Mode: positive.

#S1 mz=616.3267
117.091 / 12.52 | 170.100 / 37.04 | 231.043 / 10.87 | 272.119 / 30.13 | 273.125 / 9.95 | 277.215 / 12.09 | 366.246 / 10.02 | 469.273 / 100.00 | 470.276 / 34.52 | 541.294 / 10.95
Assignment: Mass differences fit C2H5NO2 to 541.294. No confident formula. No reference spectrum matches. Retention time: 267 s.

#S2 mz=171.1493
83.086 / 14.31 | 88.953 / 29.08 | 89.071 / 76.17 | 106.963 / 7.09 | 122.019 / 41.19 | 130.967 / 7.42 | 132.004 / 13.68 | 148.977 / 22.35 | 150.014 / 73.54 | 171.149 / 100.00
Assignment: Ion formula probably C9H19N2O+. This spectrum alone may not be enough to confirm it. Retention time: 267 s.

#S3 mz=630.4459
103.076 / 14.98 C5H11O2+ | 117.092 / 11.30 | 131.070 / 100.00 C6H11O3+ | 132.075 / 6.27 | 140.070 / 5.12 | 147.046 / 6.19 | 175.135 / 2.16 | 177.057 / 6.66 | 189.115 / 5.54 | 447.355 / 8.65
Assignment: Ion C30H64NO12+, likely [M+NH4]+ of C30H60O12; structure open. (p = 0.87). Retention time: 268 s.
Chance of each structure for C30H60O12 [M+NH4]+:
  CC(O)COC(C)COC(C)COC(C)COC(C)COC(C)COC(C)COC(C)COC(C)COC(C)C(=O)O (in silico), p=17%
  CC(O)COC(C)COC(C)COC(C)COC(C)COC(C)COC(C)COC(C)COC(C)COCCC(=O)O, p=6%
  none of these, p=77%

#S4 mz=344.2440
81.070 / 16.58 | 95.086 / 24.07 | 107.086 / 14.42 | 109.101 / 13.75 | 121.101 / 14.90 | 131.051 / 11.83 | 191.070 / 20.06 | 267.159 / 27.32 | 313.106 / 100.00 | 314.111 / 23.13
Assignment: The ion is C18H34NO5+. This scan alone may not settle the call. Some main peaks are unassigned, so the spectrum may be mixed. Retention time: 269 s.

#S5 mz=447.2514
81.070 / 36.87 C6H9+ | 95.086 / 27.81 C7H11+ | 109.101 / 20.30 C8H13+ | 113.000 / 34.30 CH6O4P+ | 133.065 / 100.00 C9H9O+ | 169.026 / 29.61 C4H10O5P+ | 189.147 / 21.24 C10H21O3+ | 243.212 / 23.94 C18H27+ | 335.258 / 94.43 C21H35O3+ (loss of CH5O4P) | 336.261 / 27.34
Assignment: Ion formula probably C22H40O7P+. (p = 0.54). Retention time: 269 s.
Chance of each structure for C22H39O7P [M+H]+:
  CCC=CCC=CCC=CCCCCCCCC(=O)OCC(O)COP(=O)(O)OC (in silico), p=17%
  none of these, p=83%

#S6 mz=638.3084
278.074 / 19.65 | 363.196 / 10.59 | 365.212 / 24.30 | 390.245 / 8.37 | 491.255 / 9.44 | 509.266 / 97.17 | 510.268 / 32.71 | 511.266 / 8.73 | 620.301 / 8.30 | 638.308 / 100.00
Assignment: Mass differences fit C5H7NO3 to 509.266. Tentative formulas, best first: C32H49NO10P+ 0.79. If right, neutral C32H48NO10P, [M+H]+. Under C32H49NO10P+: assigned ions: 620.301 C32H47NO9P+, 509.266 C27H42O7P+, 491.255 C27H40O6P+, 390.245 C26H32NO2+, 365.212 C24H29O3+, 363.196 C24H27O3+. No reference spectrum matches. Retention time: 270 s.

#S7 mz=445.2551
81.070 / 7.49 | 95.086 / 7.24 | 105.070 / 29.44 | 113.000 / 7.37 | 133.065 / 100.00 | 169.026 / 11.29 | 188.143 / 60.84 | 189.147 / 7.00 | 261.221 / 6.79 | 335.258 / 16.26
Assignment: By mass alone: 105.070 C8H9+, 95.086 C7H11+, 81.070 C6H9+. No confident formula. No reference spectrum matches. Retention time: 271 s.

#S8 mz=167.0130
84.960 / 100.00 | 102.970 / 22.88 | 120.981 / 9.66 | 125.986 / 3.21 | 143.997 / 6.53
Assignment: Likely inorganic or metal-containing ion. (p = 0.80). Retention time: 271 s.

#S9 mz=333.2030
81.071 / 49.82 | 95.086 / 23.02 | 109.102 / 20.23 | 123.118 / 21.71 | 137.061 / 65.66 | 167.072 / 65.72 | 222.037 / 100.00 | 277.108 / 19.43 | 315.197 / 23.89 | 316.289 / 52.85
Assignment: By mass alone: 123.118 C9H15+, 109.102 C8H13+, 95.086 C7H11+, 81.071 C6H9+. No confident formula. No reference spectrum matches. Retention time: 272 s.

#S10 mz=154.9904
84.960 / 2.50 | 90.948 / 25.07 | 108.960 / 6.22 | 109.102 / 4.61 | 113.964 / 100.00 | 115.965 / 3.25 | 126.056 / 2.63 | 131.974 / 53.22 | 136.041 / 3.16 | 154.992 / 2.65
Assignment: Likely inorganic or metal-containing ion. (p = 0.80). Retention time: 273 s.

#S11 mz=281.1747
81.071 / 10.72 C6H9+ | 95.087 / 11.57 | 107.087 / 16.92 C8H11+ (loss of C8H14O4) | 111.045 / 5.71 C6H7O2+ (loss of C10H18O2) | 125.061 / 6.23 | 137.060 / 100.00 C8H9O2+ (loss of C8H16O2) | 203.145 / 9.07 | 234.965 / 11.49 | 249.148 / 33.69 C15H21O3+ (loss of CH4O) | 267.159 / 39.62 C15H23O4+ (loss of CH2)
Assignment: Ion C16H25O4+, likely [M+H]+ of C16H24O4; structure open. (p = 0.83). Retention time: 273 s.

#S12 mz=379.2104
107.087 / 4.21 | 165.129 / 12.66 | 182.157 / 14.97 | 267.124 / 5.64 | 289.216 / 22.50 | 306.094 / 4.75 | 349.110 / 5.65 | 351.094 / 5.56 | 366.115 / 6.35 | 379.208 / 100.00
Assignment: No confident formula. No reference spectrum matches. Retention time: 274 s.

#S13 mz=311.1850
95.085 / 16.24 C7H11+ | 109.101 / 10.65 C8H13+ | 155.107 / 10.73 C9H15O2+ (loss of C8H12O3) | 209.117 / 100.00 C12H17O3+ (loss of C5H10O2) | 210.121 / 17.65 | 237.112 / 80.37 C13H17O4+ (loss of C4H10O) | 238.115 / 13.18 | 255.127 / 12.82 | 275.200 / 13.90 | 293.216 / 26.10
Assignment: Ion C17H27O5+, likely [M+H]+ of C17H26O5; structure open. (p = 0.87). Retention time: 274 s.

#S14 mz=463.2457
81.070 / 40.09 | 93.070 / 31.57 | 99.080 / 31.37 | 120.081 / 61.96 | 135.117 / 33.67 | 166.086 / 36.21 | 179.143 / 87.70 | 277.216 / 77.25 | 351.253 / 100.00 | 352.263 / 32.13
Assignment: By mass alone: 135.117 C10H15+, 120.081 C8H10N+, 93.070 C7H9+, 81.070 C6H9+. Possible markers: 120.081 (phenylalanine immonium). No confident formula. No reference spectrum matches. Retention time: 274 s.

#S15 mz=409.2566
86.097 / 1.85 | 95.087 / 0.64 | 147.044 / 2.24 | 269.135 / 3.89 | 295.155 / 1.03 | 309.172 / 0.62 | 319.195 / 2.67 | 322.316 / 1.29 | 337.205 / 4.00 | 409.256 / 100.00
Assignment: By mass alone: 86.097 C5H12N+. Possible markers: 86.097 (leucine or isoleucine immonium). No confident formula. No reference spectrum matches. Retention time: 275 s.

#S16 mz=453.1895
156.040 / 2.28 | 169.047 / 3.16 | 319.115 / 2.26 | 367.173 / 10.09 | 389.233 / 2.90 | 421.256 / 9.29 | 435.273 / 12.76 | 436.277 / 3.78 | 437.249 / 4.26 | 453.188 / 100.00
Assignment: Ion formula probably C24H30NaO7+. This ion alone may not settle the call. Retention time: 275 s.

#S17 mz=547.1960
107.049 / 7.12 C7H7O+ | 119.049 / 12.13 C8H7O+ | 147.044 / 100.00 C9H7O2+ | 148.048 / 9.50 | 167.070 / 9.23 C9H11O3+ | 231.102 / 7.27 C14H15O3+ | 351.123 / 7.95 C21H19O5+ (loss of C10H12O4) | 368.126 / 6.30 | 383.149 / 39.01 C22H23O6+ (loss of C9H8O3) | 384.152 / 12.61
Assignment: Ion C31H31O9+, likely [M+H]+ of C31H30O9; structure open. (p = 0.74). Retention time: 276 s.

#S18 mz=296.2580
81.070 / 12.25 C6H9+ | 82.065 / 10.85 C5H8N+ | 93.070 / 12.44 C7H9+ | 95.086 / 11.75 C7H11+ | 133.065 / 100.00 C9H9O+ (loss of C9H25NO) | 204.934 / 10.33 | 232.928 / 36.91 | 250.938 / 24.54 | 278.247 / 89.79 C18H32NO+ (loss of H2O) | 279.252 / 21.39
Assignment: A weak lead: SPB 18:3;O2, C18H33NO2, [M+H]+. (p = 0.51). Retention time: 277 s.

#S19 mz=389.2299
149.023 / 100.00 C8H5O3+ | 167.034 / 10.61 C8H7O4+ | 349.176 / 5.14 | 367.186 / 3.28 | 389.230 / 85.16 C21H34NaO5+ precursor
Assignment: Ion formula probably C21H34NaO5+. This ion alone may not settle the call. (p = 0.57). Retention time: 278 s.

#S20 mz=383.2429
81.071 / 12.41 C6H9+ | 111.045 / 14.98 | 137.060 / 100.00 C8H9O2+ | 177.057 / 12.24 | 231.174 / 19.78 C16H23O+ (loss of C5H12O5) | 249.185 / 17.13 C16H25O2+ (loss of C5H10O4) | 277.180 / 70.51 C17H25O3+ (loss of C4H10O3) | 278.183 / 16.39 | 295.190 / 31.23 C17H27O4+ (loss of C4H8O2) | 383.243 / 16.02 C21H35O6+ precursor
Assignment: Ion C21H35O6+, likely [M+H]+ of C21H34O6; structure open. (p = 0.78). Retention time: 279 s.

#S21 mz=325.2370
95.086 / 35.28 C7H11+ | 98.984 / 33.54 | 99.080 / 58.11 C6H11O+ | 109.101 / 55.18 C8H13+ | 137.096 / 36.28 C9H13O+ (loss of C10H20O3) | 151.112 / 45.31 C10H15O+ (loss of C9H18O3) | 173.117 / 37.62 C9H17O3+ (loss of C10H16O) | 177.127 / 31.74 C12H17O+ (loss of C7H16O3) | 275.200 / 100.00 C18H27O2+ (loss of CH6O2) | 293.210 / 50.83 C18H29O3+ (loss of CH4O)
Assignment: A weak lead: FA 18:3;O2 methyl ester, C19H32O4, [M+H]+. (p = 0.51). Retention time: 280 s.

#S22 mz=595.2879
79.054 / 10.70 C6H7+ | 81.070 / 22.41 C6H9+ | 93.070 / 13.75 C7H9+ | 95.086 / 22.71 C7H11+ | 107.085 / 8.20 C8H11+ | 109.101 / 10.10 C8H13+ | 121.101 / 9.55 C9H13+ | 135.117 / 5.51 C10H15+ | 335.258 / 100.00 C21H35O3+ | 336.261 / 25.22
Assignment: Likely the lipid LPI 18:3 (C27H47O12P, [M+H]+). (p = 0.72). Retention time: 280 s.

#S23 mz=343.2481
95.086 / 23.34 C7H11+ | 99.080 / 67.14 C6H11O+ | 109.101 / 19.90 C8H13+ | 151.112 / 58.25 C10H15O+ (loss of C9H20O4) | 155.107 / 30.59 C9H15O2+ (loss of C10H20O3) | 177.127 / 16.92 C12H17O+ (loss of C7H18O4) | 195.138 / 43.31 C12H19O2+ (loss of C7H16O3) | 275.200 / 22.29 C18H27O2+ (loss of CH8O3) | 293.211 / 100.00 C18H29O3+ (loss of CH6O2) | 294.214 / 24.38
Assignment: A weak lead: FA 18:2;O3 methyl ester, C19H34O5, [M+H]+. (p = 0.51). Retention time: 282 s.

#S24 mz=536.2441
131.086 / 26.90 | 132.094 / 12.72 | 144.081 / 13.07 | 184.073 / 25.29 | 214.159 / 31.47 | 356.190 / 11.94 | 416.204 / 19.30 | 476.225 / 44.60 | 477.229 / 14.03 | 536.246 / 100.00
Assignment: Mass differences fit C2H4O2 to 476.225. By mass alone: 144.081 C10H10N+, 131.086 C10H11+. No confident formula. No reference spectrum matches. Retention time: 283 s.

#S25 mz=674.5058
95.086 / 11.98 C7H11+ | 115.077 / 13.61 | 117.091 / 100.00 C6H13O2+ | 147.044 / 22.02 C9H7O2+ | 175.133 / 31.35 C9H19O3+ | 177.057 / 16.70 C13H7N+• | 233.179 / 17.97 | 333.209 / 11.02 | 365.235 / 6.60 | 447.354 / 10.61
Assignment: Tentatively PPG (11), CC(O)COC(C)COC(C)COC(C)COC(C)COC(C)COC(C)COC(C)COC(C)COC(C)COC(C)CO (C33H68O12, [M+NH4]+). (p = 0.66). Retention time: 284 s.
Chance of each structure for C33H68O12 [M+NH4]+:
  PPG (11), CC(O)COC(C)COC(C)COC(C)COC(C)COC(C)COC(C)COC(C)COC(C)COC(C)COC(C)CO, p=66%
  none of these, p=34%

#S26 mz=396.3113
95.085 / 2.40 | 133.065 / 2.22 | 145.028 / 3.20 | 147.044 / 13.62 C9H7O2+ | 177.055 / 7.87 C10H9O3+ | 182.154 / 100.00 C11H20NO+ | 183.157 / 12.68 | 277.215 / 2.96 | 295.226 / 2.23 | 396.311 / 92.68 C23H42NO4+ precursor
Assignment: Ion formula probably C23H42NO4+. (p = 0.62). Retention time: 286 s.

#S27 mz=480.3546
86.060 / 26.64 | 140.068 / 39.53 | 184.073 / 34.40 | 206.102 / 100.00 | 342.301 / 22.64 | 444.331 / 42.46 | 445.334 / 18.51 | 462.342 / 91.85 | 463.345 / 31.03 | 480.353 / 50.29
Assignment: By mass alone: 86.060 C4H8NO+. No confident formula. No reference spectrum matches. Retention time: 286 s.

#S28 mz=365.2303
81.071 / 2.88 C6H9+ | 95.086 / 2.25 C7H11+ | 109.101 / 3.85 C8H13+ | 155.109 / 2.30 | 173.118 / 6.23 C9H17O3+ (loss of C12H16O2) | 203.053 / 6.16 | 209.118 / 2.17 C12H17O3+ (loss of C9H16O2) | 265.144 / 2.92 C15H21O4+ (loss of C6H12O) | 293.216 / 3.03 | 365.230 / 100.00 C21H33O5+ precursor
Assignment: Ion formula probably C21H33O5+. This scan alone may not settle the call. (p = 0.80). Retention time: 288 s.

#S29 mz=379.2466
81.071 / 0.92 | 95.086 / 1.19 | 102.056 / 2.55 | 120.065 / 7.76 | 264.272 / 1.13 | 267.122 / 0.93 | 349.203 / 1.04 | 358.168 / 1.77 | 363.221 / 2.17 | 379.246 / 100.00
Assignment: Ion formula probably C20H36NaO5+. This ion alone may not settle the call. Retention time: 288 s.

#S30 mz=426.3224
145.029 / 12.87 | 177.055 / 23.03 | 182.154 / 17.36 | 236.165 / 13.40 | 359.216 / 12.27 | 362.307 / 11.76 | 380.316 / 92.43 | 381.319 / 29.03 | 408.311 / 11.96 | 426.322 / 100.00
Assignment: Mass differences fit H2O to 408.311, CH2O2 to 380.316, CH2O2 + H2O to 362.307. No confident formula. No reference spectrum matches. Retention time: 288 s.

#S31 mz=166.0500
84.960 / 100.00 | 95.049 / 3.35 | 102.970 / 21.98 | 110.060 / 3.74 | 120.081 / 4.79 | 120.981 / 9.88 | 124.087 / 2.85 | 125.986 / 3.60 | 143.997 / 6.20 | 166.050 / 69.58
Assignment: Reads as calcium adduct ion (CaC2H12N3O3+). (p = 0.59). Retention time: 289 s.

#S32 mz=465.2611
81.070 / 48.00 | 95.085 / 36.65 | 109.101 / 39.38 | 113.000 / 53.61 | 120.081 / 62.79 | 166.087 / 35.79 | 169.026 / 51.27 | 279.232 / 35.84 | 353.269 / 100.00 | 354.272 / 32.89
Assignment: By mass alone: 120.081 C8H10N+, 109.101 C8H13+, 95.085 C7H11+, 81.070 C6H9+. Possible markers: 120.081 (phenylalanine immonium). No confident formula. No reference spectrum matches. Retention time: 289 s.

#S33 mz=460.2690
107.086 / 5.69 C8H11+ | 119.086 / 100.00 C9H11+ | 120.089 / 11.38 | 129.055 / 2.69 | 135.080 / 24.07 C9H11O+ | 136.084 / 2.79 | 147.065 / 2.22 | 281.138 / 2.84 | 415.211 / 4.35 C24H31O6+ (loss of C2H7N)
Assignment: Ion C26H38NO6+, likely [M+NH4]+ of C26H34O6; structure open. This scan alone may not settle the call. (p = 0.71). Retention time: 290 s.

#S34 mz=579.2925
81.070 / 28.08 C6H9+ | 95.086 / 28.00 C7H11+ | 98.984 / 43.90 H4O4P+ | 109.101 / 18.42 C8H13+ | 121.101 / 9.69 C9H13+ | 155.010 / 100.00 C3H8O5P+ | 245.226 / 10.17 C18H29+ | 263.237 / 17.53 C18H31O+ | 337.273 / 48.88 C21H37O3+ | 338.277 / 14.17
Assignment: Ion formula probably C27H48O11P+. Class: Glycerophospholipids. (p = 0.81). Retention time: 291 s.

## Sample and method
Source: Zea mays
MS platform: Q-Exactive
Preparation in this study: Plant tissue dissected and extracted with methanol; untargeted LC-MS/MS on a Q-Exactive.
Material: corn plant tissue
Extract: methanol
Treatment: untreated control
Dataset: Corn-Bacillus Interaction V
Accession: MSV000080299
